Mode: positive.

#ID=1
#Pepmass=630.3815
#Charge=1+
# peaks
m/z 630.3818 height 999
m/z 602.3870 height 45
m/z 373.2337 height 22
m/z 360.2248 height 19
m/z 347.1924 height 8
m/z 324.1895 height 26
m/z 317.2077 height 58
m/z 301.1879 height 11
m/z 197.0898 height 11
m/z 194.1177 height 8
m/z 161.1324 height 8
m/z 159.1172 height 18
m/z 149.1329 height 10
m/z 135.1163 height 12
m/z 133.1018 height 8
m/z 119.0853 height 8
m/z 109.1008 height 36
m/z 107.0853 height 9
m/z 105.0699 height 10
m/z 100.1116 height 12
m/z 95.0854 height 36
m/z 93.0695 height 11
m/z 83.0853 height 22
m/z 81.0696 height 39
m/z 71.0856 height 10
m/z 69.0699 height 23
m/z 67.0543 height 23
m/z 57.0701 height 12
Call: Ion C31H53N5NaO7+, likely [M+Na]+ of C31H53N5O7; structure open. A better scan would help confirm this. Elutes at 616 s.
Annotated peaks: 630.3818 precursor; 602.3870 C30H53N5NaO6+ (loss of CO); 360.2248 C18H31N3NaO3+; 324.1895 C14H27N3NaO4+; 317.2077 C18H30NaO3+; 301.1879 C16H26N2NaO2+; 197.0898 C7H14N2NaO3+; 194.1177 C11H16NO2+; 161.1324 C12H17+; 159.1172 C12H15+; 149.1329 C11H17+; 135.1163 C10H15+; 133.1018 C10H13+; 119.0853 C9H11+; 109.1008 C8H13+; 107.0853 C8H11+; 105.0699 C8H9+; 100.1116 C6H14N+; 95.0854 C7H11+; 93.0695 C7H9+; 83.0853 C6H11+; 81.0696 C6H9+; 71.0856 C5H11+; 69.0699 C5H9+; 67.0543 C5H7+; 57.0701 C4H9+

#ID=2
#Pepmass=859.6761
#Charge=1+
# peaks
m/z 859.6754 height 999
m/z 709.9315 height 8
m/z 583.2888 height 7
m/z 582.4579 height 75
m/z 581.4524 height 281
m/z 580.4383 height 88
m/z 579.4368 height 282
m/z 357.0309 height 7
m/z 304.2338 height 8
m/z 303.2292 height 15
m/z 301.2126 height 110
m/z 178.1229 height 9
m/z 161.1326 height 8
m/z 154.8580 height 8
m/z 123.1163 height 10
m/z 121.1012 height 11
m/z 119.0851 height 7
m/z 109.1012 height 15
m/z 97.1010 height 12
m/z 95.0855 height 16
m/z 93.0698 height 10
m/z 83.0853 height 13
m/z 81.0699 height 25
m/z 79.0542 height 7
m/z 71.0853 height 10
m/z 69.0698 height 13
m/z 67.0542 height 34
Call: Best ion formula, uncertain: C54H92NaO6+. Elutes at 617 s.
Annotated peaks: 859.6754 precursor; 581.4524 C36H62NaO4+; 579.4368 C36H60NaO4+; 303.2292 C18H32NaO2+; 301.2126 C18H30NaO2+; 109.1012 C8H13+; 97.1010 C7H13+; 95.0855 C7H11+; 83.0853 C6H11+; 81.0699 C6H9+; 69.0698 C5H9+; 67.0542 C5H7+

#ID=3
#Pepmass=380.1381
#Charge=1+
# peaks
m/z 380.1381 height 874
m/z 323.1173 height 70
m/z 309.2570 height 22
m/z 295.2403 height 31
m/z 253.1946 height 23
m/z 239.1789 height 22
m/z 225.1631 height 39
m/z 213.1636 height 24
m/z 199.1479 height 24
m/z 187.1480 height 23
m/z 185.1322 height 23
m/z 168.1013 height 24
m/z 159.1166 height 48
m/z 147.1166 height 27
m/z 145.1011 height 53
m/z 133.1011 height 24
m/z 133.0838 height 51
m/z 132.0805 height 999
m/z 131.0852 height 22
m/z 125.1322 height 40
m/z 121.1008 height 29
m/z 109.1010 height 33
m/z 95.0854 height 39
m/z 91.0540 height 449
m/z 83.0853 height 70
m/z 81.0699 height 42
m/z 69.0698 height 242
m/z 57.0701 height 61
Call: Tentatively Benzomalvin B, CN1C(=O)c2ccccc2-n2c(nc3ccccc3c2=O)C1=Cc1ccccc1 (C24H17N3O2, [M+H]+). Class: Pyrimidodiazepines. Elutes at 618 s.
Candidates for C24H17N3O2 [M+H]+, with the chance of each: Benzomalvin B, CN1C(=O)c2ccccc2-n2c(nc3ccccc3c2=O)C1=Cc1ccccc1 (69%); none of these (31%)
Annotated peaks: 380.1381 precursor; 323.1173 C22H15N2O+ (loss of C2H3NO); 132.0805 C9H10N+; 91.0540 C7H7+; 81.0699 C6H9+

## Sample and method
Species: Alternaria
Instrument: Q Exactive
Time: 3 weeks
Method: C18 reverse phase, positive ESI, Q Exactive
Material: fungal culture extract
Extract: ethyl acetate
Data set: Chemical and Genetic Fungal Diversity
